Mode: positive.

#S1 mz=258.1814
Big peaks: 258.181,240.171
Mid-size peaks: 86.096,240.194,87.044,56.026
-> Precursor loses H2O to 240.171. Formula candidates: C12H24N3O3+ 0.79. Top candidate: [M+H]+ of C12H23N3O3. Under C12H24N3O3+: fragments: 240.171 C12H22N3O2+, 87.044 C4H7O2+, 86.096 C5H12N+. Retention 2.6 min.

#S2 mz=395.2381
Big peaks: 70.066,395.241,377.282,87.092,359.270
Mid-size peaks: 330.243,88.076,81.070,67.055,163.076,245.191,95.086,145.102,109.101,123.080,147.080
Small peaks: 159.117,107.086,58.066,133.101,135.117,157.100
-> Low-mass fragments fit 123.080 C8H11O+, 109.101 C8H13+, 95.086 C7H11+, 88.076 C4H10NO+, 87.092 C4H11N2+, 81.070 C6H9+, 70.066 C4H8N+, 67.055 C5H7+. Retention 4.5 min.

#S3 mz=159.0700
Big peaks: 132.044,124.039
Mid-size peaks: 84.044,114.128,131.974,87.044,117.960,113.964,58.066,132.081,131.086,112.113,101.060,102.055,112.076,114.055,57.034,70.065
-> Low-mass fragments fit 112.076 C6H10NO+, 84.044 C4H6NO+, 70.065 C4H8N+, 58.066 C3H8N+. Retention 0.6 min.

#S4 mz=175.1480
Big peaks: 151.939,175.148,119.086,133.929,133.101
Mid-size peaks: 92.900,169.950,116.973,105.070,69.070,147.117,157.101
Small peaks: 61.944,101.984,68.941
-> Ion formula C13H19+; adduct and structure open. A better scan would help confirm this. Retention 8.3 min.

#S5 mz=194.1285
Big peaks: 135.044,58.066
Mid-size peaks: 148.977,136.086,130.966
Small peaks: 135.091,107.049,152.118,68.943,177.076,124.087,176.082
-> Tentative composition C10H16N3O+. Another ion of the same compound would help confirm this. Retention 11.8 min.

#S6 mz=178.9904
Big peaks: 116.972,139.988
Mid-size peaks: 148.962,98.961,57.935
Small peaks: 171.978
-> Reads as inorganic or metal-containing ion. Retention 8.9 min.

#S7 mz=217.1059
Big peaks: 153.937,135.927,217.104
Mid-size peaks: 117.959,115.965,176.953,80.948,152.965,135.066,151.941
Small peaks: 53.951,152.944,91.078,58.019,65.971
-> Reads as inorganic or metal-containing ion. Retention 11.9 min.

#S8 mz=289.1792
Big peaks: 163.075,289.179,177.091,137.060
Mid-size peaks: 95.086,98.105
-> C18H25O3+; most likely C18H24O3 as [M+H]+. No structure assigned. Retention 3.9 min.
Annotated peaks: 289.179 precursor; 177.091 C11H13O2+; 163.075 C10H11O2+; 137.060 C8H9O2+; 95.086 C7H11+

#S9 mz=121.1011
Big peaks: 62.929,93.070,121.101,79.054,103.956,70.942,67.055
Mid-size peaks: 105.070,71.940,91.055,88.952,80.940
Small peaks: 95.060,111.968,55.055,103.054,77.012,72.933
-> Ion formula C9H13+; adduct and structure open. A better scan would help confirm this. Retention 8.0 min.
Annotated peaks: 121.101 precursor; 105.070 C8H9+ (CH4 lost); 93.070 C7H9+ (C2H4 lost); 91.055 C7H7+ (C2H6 lost); 79.054 C6H7+ (C3H6 lost); 67.055 C5H7+ (C4H6 lost); 55.055 C4H7+ (C5H6 lost)

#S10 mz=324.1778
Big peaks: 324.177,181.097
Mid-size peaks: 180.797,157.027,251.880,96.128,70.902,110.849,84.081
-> Ion formula C15H27NNaO5+; adduct and structure open. Another ion of the same compound would help confirm this. Retention 2.6 min.

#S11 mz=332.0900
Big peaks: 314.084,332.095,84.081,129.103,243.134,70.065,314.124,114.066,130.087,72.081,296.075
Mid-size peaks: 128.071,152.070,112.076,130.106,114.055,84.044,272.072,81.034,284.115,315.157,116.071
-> Low-mass fragments fit 152.070 C8H10NO2+, 130.087 C6H12NO2+, 129.103 C6H13N2O+, 128.071 C6H10NO2+, 116.071 C5H10NO2+, 114.066 C4H8N3O+, 114.055 C5H8NO2+, 112.076 C6H10NO+, 84.081 C5H10N+, 84.044 C4H6NO+, 81.034 C5H5O+, 72.081 C4H10N+, 70.065 C4H8N+. Retention 0.3 min.

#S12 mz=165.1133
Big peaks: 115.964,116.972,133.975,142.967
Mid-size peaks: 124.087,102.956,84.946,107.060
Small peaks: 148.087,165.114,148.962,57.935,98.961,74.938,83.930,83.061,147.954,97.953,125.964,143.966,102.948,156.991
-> Ion formula C8H13N4+; adduct and structure open. A better scan would help confirm this. Much of the strong signal is not assigned to this ion. Retention 11.9 min.

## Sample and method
Organism or sample type: Mus musculus
Mass spectrometer: Q Exactive
Preparation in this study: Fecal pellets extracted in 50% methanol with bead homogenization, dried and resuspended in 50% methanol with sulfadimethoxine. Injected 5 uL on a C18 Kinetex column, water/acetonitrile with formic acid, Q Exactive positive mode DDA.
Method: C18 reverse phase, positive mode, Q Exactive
Setting: normal light:dark cycle
Time: day 48
Material: feces
Social defeat: SD
Treatment: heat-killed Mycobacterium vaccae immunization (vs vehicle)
Latitude and longitude as deposited: 40.10 N, 107.25 W
Strain: C57BL/6N
Dataset: ONR Primary - Stool
